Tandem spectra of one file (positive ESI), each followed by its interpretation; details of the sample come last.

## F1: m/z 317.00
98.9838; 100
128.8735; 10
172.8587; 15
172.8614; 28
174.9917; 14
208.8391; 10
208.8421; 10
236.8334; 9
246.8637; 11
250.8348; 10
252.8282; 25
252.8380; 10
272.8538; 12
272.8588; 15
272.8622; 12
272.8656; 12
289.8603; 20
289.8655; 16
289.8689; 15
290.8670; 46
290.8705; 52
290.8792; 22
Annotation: Reads as inorganic or metal-containing ion. Retention 1394 s.

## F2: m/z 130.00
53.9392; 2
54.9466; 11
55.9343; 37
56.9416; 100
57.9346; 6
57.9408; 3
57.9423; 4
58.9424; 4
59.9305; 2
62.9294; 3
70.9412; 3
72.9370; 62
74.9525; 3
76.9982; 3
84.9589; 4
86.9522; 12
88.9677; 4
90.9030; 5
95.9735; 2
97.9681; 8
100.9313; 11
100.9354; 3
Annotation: Reads as inorganic or metal-containing ion. Retention 1395 s.

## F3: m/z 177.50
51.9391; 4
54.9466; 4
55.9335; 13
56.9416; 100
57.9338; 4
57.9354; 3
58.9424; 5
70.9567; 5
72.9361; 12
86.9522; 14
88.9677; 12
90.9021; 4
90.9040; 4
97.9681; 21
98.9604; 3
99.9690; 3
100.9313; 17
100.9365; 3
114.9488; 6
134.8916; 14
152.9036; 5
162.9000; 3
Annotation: Reads as inorganic or metal-containing ion. Retention 1395 s.

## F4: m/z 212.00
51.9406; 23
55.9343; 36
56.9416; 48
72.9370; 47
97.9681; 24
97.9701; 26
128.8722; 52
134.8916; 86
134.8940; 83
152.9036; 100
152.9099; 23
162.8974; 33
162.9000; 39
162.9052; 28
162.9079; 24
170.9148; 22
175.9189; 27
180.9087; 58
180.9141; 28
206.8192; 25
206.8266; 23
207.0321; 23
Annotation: Reads as inorganic or metal-containing ion. Retention 1395 s.

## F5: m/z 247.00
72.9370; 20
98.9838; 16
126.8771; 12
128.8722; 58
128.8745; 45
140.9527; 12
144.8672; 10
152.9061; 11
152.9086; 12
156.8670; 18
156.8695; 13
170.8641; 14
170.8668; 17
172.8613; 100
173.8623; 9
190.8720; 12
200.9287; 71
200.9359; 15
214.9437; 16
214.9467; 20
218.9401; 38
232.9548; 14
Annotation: Reads as inorganic or metal-containing ion. Retention 1395 s.

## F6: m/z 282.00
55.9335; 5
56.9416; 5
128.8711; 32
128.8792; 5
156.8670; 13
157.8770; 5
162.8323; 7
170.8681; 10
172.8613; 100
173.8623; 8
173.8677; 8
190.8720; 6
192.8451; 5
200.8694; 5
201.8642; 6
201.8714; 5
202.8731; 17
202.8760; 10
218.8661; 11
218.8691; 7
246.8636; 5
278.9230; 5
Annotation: Reads as inorganic or metal-containing ion. Retention 1395 s.

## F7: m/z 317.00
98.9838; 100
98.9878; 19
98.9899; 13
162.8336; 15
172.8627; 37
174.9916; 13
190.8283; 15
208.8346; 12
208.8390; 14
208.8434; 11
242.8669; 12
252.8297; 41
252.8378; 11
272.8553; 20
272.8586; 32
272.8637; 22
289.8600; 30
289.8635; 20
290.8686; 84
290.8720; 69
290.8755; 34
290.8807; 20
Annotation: Reads as inorganic or metal-containing ion. Retention 1395 s.

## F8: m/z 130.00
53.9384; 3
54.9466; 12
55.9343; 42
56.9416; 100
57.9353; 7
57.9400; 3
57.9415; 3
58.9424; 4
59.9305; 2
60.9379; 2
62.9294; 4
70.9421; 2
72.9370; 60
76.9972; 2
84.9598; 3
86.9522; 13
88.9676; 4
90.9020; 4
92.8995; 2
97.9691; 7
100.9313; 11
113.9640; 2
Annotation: Reads as inorganic or metal-containing ion. Retention 1395 s.

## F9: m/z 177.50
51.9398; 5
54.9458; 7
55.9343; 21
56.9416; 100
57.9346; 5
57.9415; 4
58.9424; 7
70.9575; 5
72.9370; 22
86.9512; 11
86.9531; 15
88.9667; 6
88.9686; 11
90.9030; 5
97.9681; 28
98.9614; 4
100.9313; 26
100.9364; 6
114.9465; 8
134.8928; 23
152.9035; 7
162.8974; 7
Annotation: Reads as inorganic or metal-containing ion. Retention 1395 s.

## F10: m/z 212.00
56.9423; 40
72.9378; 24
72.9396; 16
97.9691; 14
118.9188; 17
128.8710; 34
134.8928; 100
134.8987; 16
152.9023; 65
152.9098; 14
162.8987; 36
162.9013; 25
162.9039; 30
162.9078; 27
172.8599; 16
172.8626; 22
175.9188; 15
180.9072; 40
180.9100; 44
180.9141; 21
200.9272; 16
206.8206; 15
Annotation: Reads as inorganic or metal-containing ion. Retention 1395 s.

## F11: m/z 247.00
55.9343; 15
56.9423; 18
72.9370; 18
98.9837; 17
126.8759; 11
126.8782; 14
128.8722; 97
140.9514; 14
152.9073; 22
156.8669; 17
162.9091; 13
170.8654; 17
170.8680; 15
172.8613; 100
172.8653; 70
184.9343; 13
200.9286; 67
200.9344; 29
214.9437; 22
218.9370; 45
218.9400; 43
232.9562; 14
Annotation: Reads as inorganic or metal-containing ion. Retention 1395 s.

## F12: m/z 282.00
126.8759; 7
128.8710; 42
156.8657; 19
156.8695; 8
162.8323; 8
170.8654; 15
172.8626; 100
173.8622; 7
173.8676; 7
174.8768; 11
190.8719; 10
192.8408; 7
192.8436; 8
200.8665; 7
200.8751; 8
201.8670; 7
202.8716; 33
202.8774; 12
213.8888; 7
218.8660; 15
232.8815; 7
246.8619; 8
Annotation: Reads as inorganic or metal-containing ion. Retention 1395 s.

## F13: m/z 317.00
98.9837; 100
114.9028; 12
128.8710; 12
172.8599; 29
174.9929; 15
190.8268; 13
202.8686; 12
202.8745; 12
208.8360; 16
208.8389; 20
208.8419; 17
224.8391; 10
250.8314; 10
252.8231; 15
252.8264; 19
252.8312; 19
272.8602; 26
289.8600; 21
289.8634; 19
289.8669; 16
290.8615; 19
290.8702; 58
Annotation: Reads as inorganic or metal-containing ion. Retention 1395 s.

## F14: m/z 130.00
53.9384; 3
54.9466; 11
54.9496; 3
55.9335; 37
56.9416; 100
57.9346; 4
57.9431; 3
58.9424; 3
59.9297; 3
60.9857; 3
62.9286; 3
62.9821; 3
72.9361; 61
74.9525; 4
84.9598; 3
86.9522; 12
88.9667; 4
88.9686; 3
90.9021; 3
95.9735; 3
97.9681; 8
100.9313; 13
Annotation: Reads as inorganic or metal-containing ion. Retention 1396 s.

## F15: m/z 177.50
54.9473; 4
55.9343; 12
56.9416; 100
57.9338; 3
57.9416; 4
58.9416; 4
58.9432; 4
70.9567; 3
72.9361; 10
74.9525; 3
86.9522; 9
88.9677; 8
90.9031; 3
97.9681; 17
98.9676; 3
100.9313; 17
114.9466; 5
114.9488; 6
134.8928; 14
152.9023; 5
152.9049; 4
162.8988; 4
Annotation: Reads as inorganic or metal-containing ion. Retention 1396 s.

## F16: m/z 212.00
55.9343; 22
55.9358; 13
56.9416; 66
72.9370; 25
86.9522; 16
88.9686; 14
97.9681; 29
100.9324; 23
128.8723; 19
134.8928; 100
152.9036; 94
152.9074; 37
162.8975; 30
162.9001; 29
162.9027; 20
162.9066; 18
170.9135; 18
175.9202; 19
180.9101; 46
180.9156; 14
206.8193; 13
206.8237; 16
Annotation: Reads as inorganic or metal-containing ion. Retention 1396 s.

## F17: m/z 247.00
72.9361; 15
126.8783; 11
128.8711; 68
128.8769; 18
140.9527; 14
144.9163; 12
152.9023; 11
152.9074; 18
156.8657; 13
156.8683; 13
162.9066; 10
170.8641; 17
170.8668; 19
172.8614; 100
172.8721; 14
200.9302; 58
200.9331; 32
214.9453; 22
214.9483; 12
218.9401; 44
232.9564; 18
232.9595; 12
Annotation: Reads as inorganic or metal-containing ion. Retention 1396 s.

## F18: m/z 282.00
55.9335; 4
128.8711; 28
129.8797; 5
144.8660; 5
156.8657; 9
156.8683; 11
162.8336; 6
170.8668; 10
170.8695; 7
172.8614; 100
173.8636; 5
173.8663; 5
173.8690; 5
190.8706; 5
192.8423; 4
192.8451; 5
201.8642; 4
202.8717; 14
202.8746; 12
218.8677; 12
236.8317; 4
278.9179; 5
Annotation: Reads as inorganic or metal-containing ion. Retention 1396 s.

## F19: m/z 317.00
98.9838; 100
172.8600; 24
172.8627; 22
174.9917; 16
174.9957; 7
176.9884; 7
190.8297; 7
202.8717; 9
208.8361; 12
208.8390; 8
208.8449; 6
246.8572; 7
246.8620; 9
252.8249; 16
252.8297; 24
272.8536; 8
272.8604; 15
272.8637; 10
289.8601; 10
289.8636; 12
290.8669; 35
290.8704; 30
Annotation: Reads as inorganic or metal-containing ion. Retention 1396 s.

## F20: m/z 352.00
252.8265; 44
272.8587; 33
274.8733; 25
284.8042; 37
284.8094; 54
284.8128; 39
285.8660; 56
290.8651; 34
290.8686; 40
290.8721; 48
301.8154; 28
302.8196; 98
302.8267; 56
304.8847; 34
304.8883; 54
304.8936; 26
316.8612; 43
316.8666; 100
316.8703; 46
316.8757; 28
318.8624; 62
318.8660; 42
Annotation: Reads as inorganic or metal-containing ion. Retention 1396 s.

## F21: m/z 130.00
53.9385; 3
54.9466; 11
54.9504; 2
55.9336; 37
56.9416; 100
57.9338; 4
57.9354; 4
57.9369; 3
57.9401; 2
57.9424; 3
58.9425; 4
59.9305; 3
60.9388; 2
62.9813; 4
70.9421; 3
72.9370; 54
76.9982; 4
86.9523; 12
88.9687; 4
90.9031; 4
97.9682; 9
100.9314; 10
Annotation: Reads as inorganic or metal-containing ion. Retention 1396 s.

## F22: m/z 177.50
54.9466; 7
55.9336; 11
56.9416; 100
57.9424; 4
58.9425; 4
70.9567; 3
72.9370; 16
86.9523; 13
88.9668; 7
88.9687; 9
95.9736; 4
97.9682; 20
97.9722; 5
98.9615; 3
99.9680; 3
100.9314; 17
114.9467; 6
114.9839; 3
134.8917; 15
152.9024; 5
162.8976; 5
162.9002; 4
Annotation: Reads as inorganic or metal-containing ion. Retention 1396 s.

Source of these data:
Method: in-house method, reversed-phase LC-HRMS
Run type: blank
